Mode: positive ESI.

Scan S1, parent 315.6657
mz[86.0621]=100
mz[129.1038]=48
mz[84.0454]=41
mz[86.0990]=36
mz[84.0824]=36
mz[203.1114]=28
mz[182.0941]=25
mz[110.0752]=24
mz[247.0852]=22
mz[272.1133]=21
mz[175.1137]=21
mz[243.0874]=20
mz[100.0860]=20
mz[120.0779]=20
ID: Small ions: 84.0824 C5H10N+, 84.0454 C4H6NO+. Retention 2.3 min.

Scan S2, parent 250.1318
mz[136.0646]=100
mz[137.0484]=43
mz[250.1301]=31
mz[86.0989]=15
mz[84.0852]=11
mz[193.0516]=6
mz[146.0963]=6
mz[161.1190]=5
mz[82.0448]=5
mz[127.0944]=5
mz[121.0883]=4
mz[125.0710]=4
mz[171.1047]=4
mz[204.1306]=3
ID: Ion formula probably C11H16N5O2+. A better scan would help confirm this. Retention 2.2 min.

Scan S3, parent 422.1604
mz[86.0972]=100 C5H12N+
mz[129.1049]=98
mz[86.0629]=72
mz[84.0462]=63 C4H6NO+
mz[136.0841]=52
mz[120.0829]=48 C8H10N+
mz[97.0665]=47 C6H9O+
mz[110.0733]=41
mz[136.0596]=38
mz[162.0248]=37
mz[84.0830]=37
mz[140.0782]=33
mz[76.0227]=31 C2H6NS+
mz[91.0547]=30 C7H7+
ID: Ion C16H28N3O8S+, likely [M+H]+ of C16H27N3O8S; structure open. A better scan would help confirm this. Retention 2.3 min.

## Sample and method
Species: Mus musculus
MS platform: maXis
Preparation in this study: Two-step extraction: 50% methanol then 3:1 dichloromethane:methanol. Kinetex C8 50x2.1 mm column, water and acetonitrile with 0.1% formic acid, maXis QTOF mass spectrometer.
Material: heart tissue
Health: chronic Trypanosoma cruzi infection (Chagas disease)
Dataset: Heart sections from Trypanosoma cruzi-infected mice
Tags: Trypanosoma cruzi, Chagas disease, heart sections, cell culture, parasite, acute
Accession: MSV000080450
